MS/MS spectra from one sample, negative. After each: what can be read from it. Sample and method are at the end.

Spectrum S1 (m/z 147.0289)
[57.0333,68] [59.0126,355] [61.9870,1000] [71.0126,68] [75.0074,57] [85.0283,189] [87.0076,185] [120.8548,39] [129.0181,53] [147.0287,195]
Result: Precursor loses C2H4O2 to 87.0076. The ion is C5H7O5-. Much of the strong signal is not assigned to this ion. tR 8.0 min. CE 30.

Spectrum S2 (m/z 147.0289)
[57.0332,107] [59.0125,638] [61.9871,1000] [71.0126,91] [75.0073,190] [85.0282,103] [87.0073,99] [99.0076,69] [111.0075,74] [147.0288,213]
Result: The ion is C5H7O5-. Confidence 1.00. tR 8.1 min. CE 30.

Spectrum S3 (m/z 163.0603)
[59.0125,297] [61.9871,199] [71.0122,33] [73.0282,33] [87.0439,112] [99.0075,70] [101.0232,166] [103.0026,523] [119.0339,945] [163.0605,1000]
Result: Tentative composition C6H11O5-. Confidence 0.83. tR 7.8 min. CE 30.

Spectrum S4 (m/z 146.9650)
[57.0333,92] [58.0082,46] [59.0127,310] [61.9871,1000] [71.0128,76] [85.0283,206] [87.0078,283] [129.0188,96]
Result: No confident formula. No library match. The spectrum may be mixed. tR 7.8 min. CE 30.

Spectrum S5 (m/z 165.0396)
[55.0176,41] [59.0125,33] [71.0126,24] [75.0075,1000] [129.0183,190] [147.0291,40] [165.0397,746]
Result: Precursor loses 2 H2O to 129.0183. Likely Xylonic acid, O=C(O)C(O)C(O)C(O)CO (C5H10O6, [M-H]-). Likely class: Organooxygen compounds. Confidence 0.78. tR 8.0 min. CE 30.
Ranked candidates for C5H10O6 [M-H]-: Xylonic acid, O=C(O)C(O)C(O)C(O)CO (0.78); something else (0.22)

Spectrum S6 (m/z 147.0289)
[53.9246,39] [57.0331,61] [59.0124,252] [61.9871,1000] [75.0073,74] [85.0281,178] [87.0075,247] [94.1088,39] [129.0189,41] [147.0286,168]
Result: Precursor loses C2H4O2 to 87.0075. The ion is C5H7O5-. Much of the strong signal is not assigned to this ion. tR 7.9 min. CE 30.

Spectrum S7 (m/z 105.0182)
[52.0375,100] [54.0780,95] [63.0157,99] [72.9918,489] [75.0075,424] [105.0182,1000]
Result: Precursor loses CH2O to 75.0075, CH4O to 72.9918. Fragments with one fitting formula: 75.0075 C2H3O3-, 72.9918 C2HO3-. No confident formula. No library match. tR 7.8 min. CE 30.

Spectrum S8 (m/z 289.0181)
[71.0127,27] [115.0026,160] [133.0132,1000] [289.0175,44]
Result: Tentative composition C10H9O10-. Confidence 0.56. tR 7.9 min. CE 30.
Ranked candidates for C10H10O10 [M-H]-: O=CCC1(O)CC(=O)OC(C(=O)O)CC(=O)OOC1=O (0.10); 1,4,7,10,13-pentaoxacyclopentadecane-2,5,8,11,14-pentone, O=C1COC(=O)COC(=O)COC(=O)COC(=O)CO1 (0.04); something else (0.86)

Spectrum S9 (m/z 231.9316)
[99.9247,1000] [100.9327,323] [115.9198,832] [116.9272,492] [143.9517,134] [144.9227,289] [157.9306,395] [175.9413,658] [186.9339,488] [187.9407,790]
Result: Reads as inorganic or metal-containing ion. Confidence 0.80. tR 7.9 min. CE 30.

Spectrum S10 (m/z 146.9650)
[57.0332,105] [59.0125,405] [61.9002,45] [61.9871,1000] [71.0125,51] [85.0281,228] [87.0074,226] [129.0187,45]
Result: No confident formula. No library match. The spectrum may be mixed. tR 7.9 min. CE 30.

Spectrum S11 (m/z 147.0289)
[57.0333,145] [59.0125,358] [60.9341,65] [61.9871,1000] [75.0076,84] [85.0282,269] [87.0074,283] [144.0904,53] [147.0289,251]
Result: Precursor loses C2H4O2 to 87.0074. The ion is C5H7O5-. Confidence 0.92. tR 7.9 min. CE 30.

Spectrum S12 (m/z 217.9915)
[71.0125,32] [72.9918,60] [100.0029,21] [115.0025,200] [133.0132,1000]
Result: Fragments with one fitting formula: 115.0025 C4H3O4-, 72.9918 C2HO3-. No confident formula. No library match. tR 8.0 min. CE 30.

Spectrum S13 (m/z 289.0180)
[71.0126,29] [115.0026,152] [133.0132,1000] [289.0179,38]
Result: Tentative composition C10H9O10-. Confidence 0.56. tR 7.8 min. CE 30.
Ranked candidates for C10H10O10 [M-H]-: O=CCC1(O)CC(=O)OC(C(=O)O)CC(=O)OOC1=O (0.10); 1,4,7,10,13-pentaoxacyclopentadecane-2,5,8,11,14-pentone, O=C1COC(=O)COC(=O)COC(=O)COC(=O)CO1 (0.04); something else (0.86)

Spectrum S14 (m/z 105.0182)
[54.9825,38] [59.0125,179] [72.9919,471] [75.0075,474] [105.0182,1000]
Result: Precursor loses CH2O to 75.0075, CH4O to 72.9919, CH2O2 to 59.0125. Tentative composition C3H5O4-. Confidence 0.85. tR 7.7 min. CE 30.

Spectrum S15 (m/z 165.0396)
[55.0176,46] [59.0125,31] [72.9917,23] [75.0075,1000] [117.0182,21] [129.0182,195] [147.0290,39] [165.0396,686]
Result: Precursor loses 2 H2O to 129.0182. Likely Xylonic acid, O=C(O)C(O)C(O)C(O)CO (C5H10O6, [M-H]-). Likely class: Organooxygen compounds. Confidence 0.78. tR 8.1 min. CE 30.
Ranked candidates for C5H10O6 [M-H]-: Xylonic acid, O=C(O)C(O)C(O)C(O)CO (0.78); something else (0.22)

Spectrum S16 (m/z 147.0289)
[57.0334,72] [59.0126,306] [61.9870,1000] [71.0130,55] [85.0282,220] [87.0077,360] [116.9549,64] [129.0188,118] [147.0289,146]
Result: Precursor loses C2H4O2 to 87.0077. The ion is C5H7O5-. Confidence 0.92. tR 7.7 min. CE 30.

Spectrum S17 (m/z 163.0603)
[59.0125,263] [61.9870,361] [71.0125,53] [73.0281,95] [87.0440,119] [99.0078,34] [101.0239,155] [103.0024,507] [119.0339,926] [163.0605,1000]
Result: Tentative composition C6H11O5-. Confidence 0.83. tR 7.9 min. CE 30.

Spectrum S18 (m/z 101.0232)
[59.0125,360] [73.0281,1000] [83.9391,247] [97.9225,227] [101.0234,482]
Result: Precursor loses CO to 73.0281, C2H2O to 59.0125. Tentative composition C4H5O3-. Confidence 0.83. tR 7.9 min. CE 30.

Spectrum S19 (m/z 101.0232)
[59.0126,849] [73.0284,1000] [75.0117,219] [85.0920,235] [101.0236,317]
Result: Precursor loses CO to 73.0284, C2H2O to 59.0126. Tentative composition C4H5O3-. Confidence 0.89. tR 8.0 min. CE 30.

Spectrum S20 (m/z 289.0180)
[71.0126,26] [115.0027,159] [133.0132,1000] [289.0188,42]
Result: Tentative composition C10H9O10-. Confidence 0.56. tR 7.9 min. CE 30.
Ranked candidates for C10H10O10 [M-H]-: O=CCC1(O)CC(=O)OC(C(=O)O)CC(=O)OOC1=O (0.10); 1,4,7,10,13-pentaoxacyclopentadecane-2,5,8,11,14-pentone, O=C1COC(=O)COC(=O)COC(=O)COC(=O)CO1 (0.04); something else (0.86)

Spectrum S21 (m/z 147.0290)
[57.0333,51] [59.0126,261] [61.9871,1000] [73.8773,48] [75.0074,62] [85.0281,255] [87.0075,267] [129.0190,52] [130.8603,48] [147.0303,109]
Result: Precursor loses C2H4O2 to 87.0075. The ion is C5H7O5-. Much of the strong signal is not assigned to this ion. tR 7.8 min. CE 30.

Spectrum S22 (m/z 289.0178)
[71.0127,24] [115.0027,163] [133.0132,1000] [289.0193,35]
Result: Tentative composition C10H9O10-. Confidence 0.56. tR 8.0 min. CE 30.
Ranked candidates for C10H10O10 [M-H]-: O=CCC1(O)CC(=O)OC(C(=O)O)CC(=O)OOC1=O (0.10); 1,4,7,10,13-pentaoxacyclopentadecane-2,5,8,11,14-pentone, O=C1COC(=O)COC(=O)COC(=O)COC(=O)CO1 (0.04); something else (0.86)

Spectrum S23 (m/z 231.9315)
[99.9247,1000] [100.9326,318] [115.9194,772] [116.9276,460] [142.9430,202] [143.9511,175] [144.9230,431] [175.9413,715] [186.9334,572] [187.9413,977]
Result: Reads as inorganic or metal-containing ion. Confidence 0.80. tR 7.8 min. CE 30.

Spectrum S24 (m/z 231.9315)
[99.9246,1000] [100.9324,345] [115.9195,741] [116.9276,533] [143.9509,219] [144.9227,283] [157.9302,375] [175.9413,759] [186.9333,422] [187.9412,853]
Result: Reads as inorganic or metal-containing ion. Confidence 0.80. tR 8.1 min. CE 30.

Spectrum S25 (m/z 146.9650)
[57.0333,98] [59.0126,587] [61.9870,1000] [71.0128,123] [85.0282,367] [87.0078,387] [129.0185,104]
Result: No confident formula. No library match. The spectrum may be mixed. tR 7.8 min. CE 30.

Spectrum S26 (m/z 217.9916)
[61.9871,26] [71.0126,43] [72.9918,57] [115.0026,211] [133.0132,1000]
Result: Fragments with one fitting formula: 115.0026 C4H3O4-, 72.9918 C2HO3-. No confident formula. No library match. tR 8.0 min. CE 30.

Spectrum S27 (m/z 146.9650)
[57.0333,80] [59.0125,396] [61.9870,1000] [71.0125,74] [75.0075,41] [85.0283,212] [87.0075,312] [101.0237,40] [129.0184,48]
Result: No confident formula. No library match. The spectrum may be mixed. tR 8.0 min. CE 30.

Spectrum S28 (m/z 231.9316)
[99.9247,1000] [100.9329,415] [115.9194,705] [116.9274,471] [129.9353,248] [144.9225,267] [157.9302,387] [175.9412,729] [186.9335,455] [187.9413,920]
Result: Reads as inorganic or metal-containing ion. Confidence 0.80. tR 7.9 min. CE 30.

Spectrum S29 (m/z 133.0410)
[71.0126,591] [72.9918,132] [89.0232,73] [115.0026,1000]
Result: No confident formula. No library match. The spectrum may be mixed. tR 7.8 min. CE 30.

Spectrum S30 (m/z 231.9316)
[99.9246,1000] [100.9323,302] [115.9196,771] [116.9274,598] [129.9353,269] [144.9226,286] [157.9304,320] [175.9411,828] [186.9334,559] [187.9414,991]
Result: Reads as inorganic or metal-containing ion. Confidence 0.80. tR 8.0 min. CE 30.

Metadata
Source: Arabidopsis thaliana
MS platform: Thermo Q Exactive HF hybrid Orbitrap
Preparation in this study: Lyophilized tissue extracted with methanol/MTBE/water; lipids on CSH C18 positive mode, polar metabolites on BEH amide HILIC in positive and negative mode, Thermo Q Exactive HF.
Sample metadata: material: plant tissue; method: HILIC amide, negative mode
Dataset: Arabidopsis Nit1 knockout metabolomics
